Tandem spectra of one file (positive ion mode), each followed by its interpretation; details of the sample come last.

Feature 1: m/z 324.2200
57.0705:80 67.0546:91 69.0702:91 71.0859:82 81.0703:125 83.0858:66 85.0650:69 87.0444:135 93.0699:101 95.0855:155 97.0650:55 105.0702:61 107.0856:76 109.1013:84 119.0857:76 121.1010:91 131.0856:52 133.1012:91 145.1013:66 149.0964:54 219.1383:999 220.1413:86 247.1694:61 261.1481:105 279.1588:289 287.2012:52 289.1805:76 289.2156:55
Low-mass fragments fit 145.1013 C11H13+, 133.1012 C10H13+, 131.0856 C10H11+, 121.1010 C9H13+, 119.0857 C9H11+, 109.1013 C8H13+, 107.0856 C8H11+, 105.0702 C8H9+, 95.0855 C7H11+, 93.0699 C7H9+, 87.0444 C4H7O2+, 85.0650 C5H9O+, 83.0858 C6H11+, 81.0703 C6H9+, 71.0859 C5H11+, 69.0702 C5H9+, 67.0546 C5H7+, 57.0705 C4H9+. RT = 4.8 min

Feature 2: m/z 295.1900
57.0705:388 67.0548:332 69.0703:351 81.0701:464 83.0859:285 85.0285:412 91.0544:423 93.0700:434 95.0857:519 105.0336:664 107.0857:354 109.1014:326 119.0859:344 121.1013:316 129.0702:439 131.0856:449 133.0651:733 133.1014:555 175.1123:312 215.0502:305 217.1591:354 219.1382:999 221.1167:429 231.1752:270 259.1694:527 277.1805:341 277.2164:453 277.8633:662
Ion C17H27O4+, likely [M+H]+ of C17H26O4; structure open. RT = 4.8 min.
Fragment ions: 57.0705 = C4H9+ | 67.0548 = C5H7+ | 69.0703 = C5H9+ | 81.0701 = C6H9+ | 83.0859 = C6H11+ | 85.0285 = C4H5O2+ | 91.0544 = C7H7+ | 93.0700 = C7H9+ | 95.0857 = C7H11+ | 105.0336 = C7H5O+ | 107.0857 = C8H11+ | 109.1014 = C8H13+ | 119.0859 = C9H11+ | 121.1013 = C9H13+ | 129.0702 = C10H9+ | 131.0856 = C10H11+ | 133.0651 = C9H9O+ | 133.1014 = C10H13+ | 175.1123 = C12H15O+ | 217.1591 = C15H21O+ | 219.1382 = C14H19O2+ | 221.1167 = C13H17O3+ | 231.1752 = C16H23O+ | 259.1694 = C17H23O2+ | 277.1805 = C17H25O3+

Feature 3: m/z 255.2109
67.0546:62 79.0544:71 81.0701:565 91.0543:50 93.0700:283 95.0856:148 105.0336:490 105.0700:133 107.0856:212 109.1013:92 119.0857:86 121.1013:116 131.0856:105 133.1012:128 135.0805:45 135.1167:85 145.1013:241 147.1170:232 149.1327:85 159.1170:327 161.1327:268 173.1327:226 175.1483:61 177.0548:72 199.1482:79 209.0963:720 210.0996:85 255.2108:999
Ion formula probably C19H27+. RT = 4.8 min.
Candidates for C19H30O2 [M+H-2H2O]+, with the chance of each: CC12C=CCC1C1C(O)CC3CC(O)CCC3(C)C1CC2, p=0.08 | CC12CCC3C(CCC4CC(O)CCC43C)C1C=CC2O (in silico), p=0.03 | other, p=0.89
Fragment ions: 67.0546 = C5H7+ | 79.0544 = C6H7+ | 81.0701 = C6H9+ | 91.0543 = C7H7+ | 93.0700 = C7H9+ | 95.0856 = C7H11+ | 105.0700 = C8H9+ | 107.0856 = C8H11+ | 109.1013 = C8H13+ | 119.0857 = C9H11+ | 121.1013 = C9H13+ | 131.0856 = C10H11+ | 133.1012 = C10H13+ | 135.1167 = C10H15+ | 145.1013 = C11H13+ | 147.1170 = C11H15+ | 149.1327 = C11H17+ | 159.1170 = C12H15+ | 161.1327 = C12H17+ | 173.1327 = C13H17+ | 175.1483 = C13H19+ | 199.1482 = C15H19+ | 255.2108 = precursor

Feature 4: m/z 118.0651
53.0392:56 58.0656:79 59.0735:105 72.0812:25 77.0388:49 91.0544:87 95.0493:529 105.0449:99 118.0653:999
The ion is C8H8N+. RT = 4.8 min

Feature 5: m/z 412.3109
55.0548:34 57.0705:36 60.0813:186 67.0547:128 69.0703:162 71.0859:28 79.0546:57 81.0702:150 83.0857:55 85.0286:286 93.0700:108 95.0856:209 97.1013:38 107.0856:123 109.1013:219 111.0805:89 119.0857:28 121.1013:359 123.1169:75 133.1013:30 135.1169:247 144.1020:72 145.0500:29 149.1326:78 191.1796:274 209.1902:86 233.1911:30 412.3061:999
Low-mass fragments fit 149.1326 C11H17+, 135.1169 C10H15+, 133.1013 C10H13+, 123.1169 C9H15+, 121.1013 C9H13+, 119.0857 C9H11+, 109.1013 C8H13+, 107.0856 C8H11+, 97.1013 C7H13+, 95.0856 C7H11+, 93.0700 C7H9+, 85.0286 C4H5O2+, 83.0857 C6H11+, 81.0702 C6H9+, 79.0546 C6H7+, 71.0859 C5H11+, 69.0703 C5H9+, 67.0547 C5H7+, 60.0813 C3H10N+, 57.0705 C4H9+, 55.0548 C4H7+. Possible markers: 85.0286 (the acylcarnitine marker). RT = 4.8 min

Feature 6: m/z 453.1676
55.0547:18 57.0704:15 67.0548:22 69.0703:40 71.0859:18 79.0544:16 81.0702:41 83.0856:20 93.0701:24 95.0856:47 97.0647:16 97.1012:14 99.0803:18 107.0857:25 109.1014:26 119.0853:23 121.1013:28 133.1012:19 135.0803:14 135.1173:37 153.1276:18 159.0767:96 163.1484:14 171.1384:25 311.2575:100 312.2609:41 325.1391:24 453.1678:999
Low-mass fragments fit 171.1384 C10H19O2+, 163.1484 C12H19+, 159.0767 C6H11N2O3+, 135.1173 C10H15+, 133.1012 C10H13+, 121.1013 C9H13+, 119.0853 C9H11+, 109.1014 C8H13+, 107.0857 C8H11+, 97.1012 C7H13+, 95.0856 C7H11+, 93.0701 C7H9+, 83.0856 C6H11+, 81.0702 C6H9+, 79.0544 C6H7+, 71.0859 C5H11+, 69.0703 C5H9+, 67.0548 C5H7+, 57.0704 C4H9+, 55.0547 C4H7+. RT = 4.8 min

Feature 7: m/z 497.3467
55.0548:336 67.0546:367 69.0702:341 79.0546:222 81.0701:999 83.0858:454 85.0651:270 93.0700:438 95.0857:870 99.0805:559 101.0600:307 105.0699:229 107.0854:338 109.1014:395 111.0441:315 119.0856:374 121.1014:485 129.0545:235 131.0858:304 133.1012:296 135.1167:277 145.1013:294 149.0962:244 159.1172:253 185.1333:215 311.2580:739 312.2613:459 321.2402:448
Ion formula probably C28H49O7+. This ion alone may not settle the call. RT = 4.8 min.
Fragment ions: 55.0548 = C4H7+ | 67.0546 = C5H7+ | 69.0702 = C5H9+ | 79.0546 = C6H7+ | 81.0701 = C6H9+ | 83.0858 = C6H11+ | 85.0651 = C5H9O+ | 93.0700 = C7H9+ | 95.0857 = C7H11+ | 99.0805 = C6H11O+ | 101.0600 = C5H9O2+ | 105.0699 = C8H9+ | 107.0854 = C8H11+ | 109.1014 = C8H13+ | 111.0441 = C6H7O2+ | 119.0856 = C9H11+ | 121.1014 = C9H13+ | 129.0545 = C6H9O3+ | 131.0858 = C10H11+ | 133.1012 = C10H13+ | 135.1167 = C10H15+ | 145.1013 = C11H13+ | 149.0962 = C10H13O+ | 159.1172 = C12H15+ | 185.1333 = C14H17+ | 311.2580 = C19H35O3+

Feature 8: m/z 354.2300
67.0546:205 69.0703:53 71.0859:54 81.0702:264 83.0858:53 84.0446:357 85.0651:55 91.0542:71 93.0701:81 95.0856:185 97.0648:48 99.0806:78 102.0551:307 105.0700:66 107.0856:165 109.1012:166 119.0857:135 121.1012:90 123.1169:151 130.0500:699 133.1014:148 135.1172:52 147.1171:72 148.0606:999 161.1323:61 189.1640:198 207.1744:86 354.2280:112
Ion C19H32NO5+, likely [M+H]+ of C19H31NO5; structure open. Class: Carboxylic acids and derivatives. RT = 4.8 min.
Fragment ions: 67.0546 = C5H7+ | 69.0703 = C5H9+ | 71.0859 = C5H11+ | 81.0702 = C6H9+ | 83.0858 = C6H11+ | 84.0446 = C4H6NO+ | 85.0651 = C5H9O+ | 91.0542 = C7H7+ | 93.0701 = C7H9+ | 95.0856 = C7H11+ | 97.0648 = C6H9O+ | 99.0806 = C6H11O+ | 102.0551 = C4H8NO2+ | 105.0700 = C8H9+ | 107.0856 = C8H11+ | 109.1012 = C8H13+ | 119.0857 = C9H11+ | 121.1012 = C9H13+ | 123.1169 = C9H15+ | 130.0500 = C5H8NO3+ | 133.1014 = C10H13+ | 135.1172 = C10H15+ | 147.1171 = C11H15+ | 148.0606 = C5H10NO4+ | 161.1323 = C12H17+ | 189.1640 = C14H21+ | 207.1744 = C14H23O+ | 354.2280 = precursor

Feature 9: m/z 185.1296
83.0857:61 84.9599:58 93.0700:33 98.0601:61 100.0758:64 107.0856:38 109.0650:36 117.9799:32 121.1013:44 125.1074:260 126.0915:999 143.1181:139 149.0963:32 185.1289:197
Ion C9H17N2O2+, likely [M+H]+ of C9H16N2O2; structure open. RT = 4.9 min.
Candidates for C9H16N2O2 [M+H]+, with the chance of each: N-[3-(2-oxopyrrolidin-1-yl)propyl]acetamide, CC(=O)NCCCN1CCCC1=O, p=0.43 | other, p=0.57
Fragment ions: 83.0857 = C6H11+ | 98.0601 = C5H8NO+ | 100.0758 = C5H10NO+ | 125.1074 = C7H13N2+ | 126.0915 = C7H12NO+ | 143.1181 = C7H15N2O+ | 185.1289 = precursor

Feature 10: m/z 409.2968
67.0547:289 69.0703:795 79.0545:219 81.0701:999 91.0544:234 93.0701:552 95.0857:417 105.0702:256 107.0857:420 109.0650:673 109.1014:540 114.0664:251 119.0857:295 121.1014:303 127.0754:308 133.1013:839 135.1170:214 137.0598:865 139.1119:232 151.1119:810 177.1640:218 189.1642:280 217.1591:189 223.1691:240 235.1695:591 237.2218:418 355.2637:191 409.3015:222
Ion formula probably C24H41O5+. RT = 4.9 min.
Fragment ions: 67.0547 = C5H7+ | 69.0703 = C5H9+ | 79.0545 = C6H7+ | 81.0701 = C6H9+ | 91.0544 = C7H7+ | 93.0701 = C7H9+ | 95.0857 = C7H11+ | 105.0702 = C8H9+ | 107.0857 = C8H11+ | 109.0650 = C7H9O+ | 109.1014 = C8H13+ | 119.0857 = C9H11+ | 121.1014 = C9H13+ | 127.0754 = C7H11O2+ | 133.1013 = C10H13+ | 135.1170 = C10H15+ | 137.0598 = C8H9O2+ | 139.1119 = C9H15O+ | 151.1119 = C10H15O+ | 177.1640 = C13H21+ | 189.1642 = C14H21+ | 217.1591 = C15H21O+ | 223.1691 = C14H23O2+ | 235.1695 = C15H23O2+ | 237.2218 = C16H29O+ | 355.2637 = C24H35O2+

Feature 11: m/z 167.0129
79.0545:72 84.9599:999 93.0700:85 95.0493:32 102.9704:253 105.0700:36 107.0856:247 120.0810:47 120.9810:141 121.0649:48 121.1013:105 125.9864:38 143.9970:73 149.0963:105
Likely calcium adduct ion: CaC5H7N2O2+. A better scan would help confirm this. RT = 4.9 min

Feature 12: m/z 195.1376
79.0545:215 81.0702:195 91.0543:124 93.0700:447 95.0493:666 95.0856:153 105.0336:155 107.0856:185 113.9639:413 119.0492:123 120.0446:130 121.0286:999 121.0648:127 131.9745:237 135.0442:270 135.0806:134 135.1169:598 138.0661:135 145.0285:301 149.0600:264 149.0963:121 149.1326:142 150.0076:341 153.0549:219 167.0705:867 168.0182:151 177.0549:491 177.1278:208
Neutral losses: H2O to 177.1278, CH2O2 to 149.1326, C2H6O to 149.0963, C2H4O2 to 135.1169. Low-mass fragments fit 149.1326 C11H17+, 138.0661 C6H8N3O+, 135.1169 C10H15+, 107.0856 C8H11+, 95.0856 C7H11+, 93.0700 C7H9+, 91.0543 C7H7+, 81.0702 C6H9+, 79.0545 C6H7+. RT = 4.9 min

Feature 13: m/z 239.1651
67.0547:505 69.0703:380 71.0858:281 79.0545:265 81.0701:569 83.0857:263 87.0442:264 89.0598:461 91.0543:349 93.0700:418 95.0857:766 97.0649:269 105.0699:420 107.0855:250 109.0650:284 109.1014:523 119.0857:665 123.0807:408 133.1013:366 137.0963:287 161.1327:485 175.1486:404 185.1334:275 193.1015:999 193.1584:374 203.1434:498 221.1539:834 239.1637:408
The ion is C14H23O3+. RT = 4.9 min.
Fragment ions: 67.0547 = C5H7+ | 69.0703 = C5H9+ | 71.0858 = C5H11+ | 79.0545 = C6H7+ | 81.0701 = C6H9+ | 83.0857 = C6H11+ | 87.0442 = C4H7O2+ | 91.0543 = C7H7+ | 93.0700 = C7H9+ | 95.0857 = C7H11+ | 97.0649 = C6H9O+ | 105.0699 = C8H9+ | 107.0855 = C8H11+ | 109.0650 = C7H9O+ | 109.1014 = C8H13+ | 119.0857 = C9H11+ | 123.0807 = C8H11O+ | 133.1013 = C10H13+ | 137.0963 = C9H13O+ | 161.1327 = C12H17+ | 175.1486 = C13H19+ | 185.1334 = C14H17+ | 193.1584 = C13H21O+ | 203.1434 = C14H19O+ | 221.1539 = C14H21O2+ | 239.1637 = precursor

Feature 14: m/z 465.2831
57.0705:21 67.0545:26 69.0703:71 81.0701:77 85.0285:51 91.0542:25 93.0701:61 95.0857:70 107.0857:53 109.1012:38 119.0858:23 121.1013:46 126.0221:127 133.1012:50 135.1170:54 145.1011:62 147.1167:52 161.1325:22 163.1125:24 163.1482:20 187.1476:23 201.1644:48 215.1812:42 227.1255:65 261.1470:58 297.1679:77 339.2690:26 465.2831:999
Low-mass fragments fit 163.1482 C12H19+, 163.1125 C11H15O+, 161.1325 C12H17+, 147.1167 C11H15+, 145.1011 C11H13+, 135.1170 C10H15+, 133.1012 C10H13+, 121.1013 C9H13+, 119.0858 C9H11+, 109.1012 C8H13+, 107.0857 C8H11+, 95.0857 C7H11+, 93.0701 C7H9+, 91.0542 C7H7+, 85.0285 C4H5O2+, 81.0701 C6H9+, 69.0703 C5H9+, 67.0545 C5H7+, 57.0705 C4H9+. Possible markers: 91.0542 (benzyl or tropylium). RT = 4.9 min

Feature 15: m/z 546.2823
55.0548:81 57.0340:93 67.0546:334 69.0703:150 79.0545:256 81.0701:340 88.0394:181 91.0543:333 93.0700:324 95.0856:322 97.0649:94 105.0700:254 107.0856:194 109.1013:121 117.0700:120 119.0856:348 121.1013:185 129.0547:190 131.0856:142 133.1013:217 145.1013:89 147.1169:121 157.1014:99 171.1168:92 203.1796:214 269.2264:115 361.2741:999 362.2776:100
A weak lead: LPS 20:4, C26H44NO9P, [M+H]+. RT = 5.0 min.
Fragment ions: 55.0548 = C4H7+ | 57.0340 = C3H5O+ | 67.0546 = C5H7+ | 69.0703 = C5H9+ | 79.0545 = C6H7+ | 81.0701 = C6H9+ | 88.0394 = C3H6NO2+ | 91.0543 = C7H7+ | 93.0700 = C7H9+ | 95.0856 = C7H11+ | 97.0649 = C6H9O+ | 105.0700 = C8H9+ | 107.0856 = C8H11+ | 109.1013 = C8H13+ | 117.0700 = C9H9+ | 119.0856 = C9H11+ | 121.1013 = C9H13+ | 129.0547 = C6H9O3+ | 131.0856 = C10H11+ | 133.1013 = C10H13+ | 145.1013 = C11H13+ | 147.1169 = C11H15+ | 157.1014 = C12H13+ | 171.1168 = C13H15+ | 203.1796 = C15H23+ | 269.2264 = C20H29+ | 361.2741 = C23H37O3+

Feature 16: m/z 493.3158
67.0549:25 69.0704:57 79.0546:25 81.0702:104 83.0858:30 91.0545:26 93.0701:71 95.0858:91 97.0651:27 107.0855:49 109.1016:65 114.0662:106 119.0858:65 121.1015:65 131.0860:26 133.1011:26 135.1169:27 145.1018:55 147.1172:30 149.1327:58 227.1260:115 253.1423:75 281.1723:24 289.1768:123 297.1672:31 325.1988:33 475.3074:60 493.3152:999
Ion formula probably C28H45O7+. This ion alone may not settle the call. RT = 5.0 min.
Fragment ions: 67.0549 = C5H7+ | 69.0704 = C5H9+ | 79.0546 = C6H7+ | 81.0702 = C6H9+ | 83.0858 = C6H11+ | 91.0545 = C7H7+ | 93.0701 = C7H9+ | 95.0858 = C7H11+ | 97.0651 = C6H9O+ | 107.0855 = C8H11+ | 109.1016 = C8H13+ | 119.0858 = C9H11+ | 121.1015 = C9H13+ | 131.0860 = C10H11+ | 133.1011 = C10H13+ | 135.1169 = C10H15+ | 145.1018 = C11H13+ | 147.1172 = C11H15+ | 149.1327 = C11H17+ | 253.1423 = C14H21O4+ | 475.3074 = C28H43O6+ | 493.3152 = precursor

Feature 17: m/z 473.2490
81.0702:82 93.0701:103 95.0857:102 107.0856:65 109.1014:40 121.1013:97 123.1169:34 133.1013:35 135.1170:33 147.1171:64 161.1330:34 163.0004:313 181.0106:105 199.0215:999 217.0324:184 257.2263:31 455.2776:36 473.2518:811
Ion C25H38NaO7+, likely [M+Na]+ of C25H38O7; structure open. RT = 5.0 min.
Candidates for C25H38O7 [M+Na]+, with the chance of each: CC12C=CCC1C1CCC3CC(OC4OC(C(=O)O)C(O)C(O)C4O)CCC3(C)C1CC2, p=0.50 | other, p=0.50
Fragment ions: 81.0702 = C6H9+ | 93.0701 = C7H9+ | 95.0857 = C7H11+ | 107.0856 = C8H11+ | 109.1014 = C8H13+ | 121.1013 = C9H13+ | 147.1171 = C11H15+ | 163.0004 = C6H4NaO4+ | 181.0106 = C6H6NaO5+ | 199.0215 = C6H8NaO6+ | 217.0324 = C6H10NaO7+ | 473.2518 = precursor

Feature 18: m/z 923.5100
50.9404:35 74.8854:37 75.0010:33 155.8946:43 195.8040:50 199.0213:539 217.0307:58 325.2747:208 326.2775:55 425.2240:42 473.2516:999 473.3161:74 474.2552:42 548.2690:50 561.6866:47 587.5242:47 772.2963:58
Ion formula probably C50H76NaO14+. RT = 5.0 min.
Fragment ions: 199.0213 = C6H8NaO6+ | 325.2747 = C20H37O3+

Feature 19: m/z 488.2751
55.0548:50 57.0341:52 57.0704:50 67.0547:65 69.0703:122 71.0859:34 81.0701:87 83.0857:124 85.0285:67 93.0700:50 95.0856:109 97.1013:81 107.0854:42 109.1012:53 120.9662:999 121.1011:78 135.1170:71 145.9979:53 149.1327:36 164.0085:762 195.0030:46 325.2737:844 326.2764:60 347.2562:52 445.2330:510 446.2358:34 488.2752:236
The ion is C22H44NNaO7P+. Class: Glycerophospholipids. RT = 5.0 min.
Fragment ions: 55.0548 = C4H7+ | 57.0341 = C3H5O+ | 57.0704 = C4H9+ | 67.0547 = C5H7+ | 69.0703 = C5H9+ | 81.0701 = C6H9+ | 83.0857 = C6H11+ | 85.0285 = C4H5O2+ | 93.0700 = C7H9+ | 95.0856 = C7H11+ | 97.1013 = C7H13+ | 107.0854 = C8H11+ | 109.1012 = C8H13+ | 121.1011 = C9H13+ | 135.1170 = C10H15+ | 145.9979 = C2H6NNaO3P+ | 164.0085 = C2H8NNaO4P+ | 195.0030 = C3H9NaO6P+ | 325.2737 = C20H37O3+ | 347.2562 = C20H36NaO3+ | 445.2330 = C20H39NaO7P+ | 488.2752 = precursor

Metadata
Organism or sample type: Homo sapiens
Mass spectrometer: Q Exactive
Study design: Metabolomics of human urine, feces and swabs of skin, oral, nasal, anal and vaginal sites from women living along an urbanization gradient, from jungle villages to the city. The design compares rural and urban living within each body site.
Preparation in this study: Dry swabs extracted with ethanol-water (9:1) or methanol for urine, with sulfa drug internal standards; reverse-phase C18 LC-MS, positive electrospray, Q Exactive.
Sample metadata: method: C18 positive ESI, Q Exactive; material: urine; clinical group: healthy; extract: methanol
Study: Amerindians UrbanizationGradient
Accession: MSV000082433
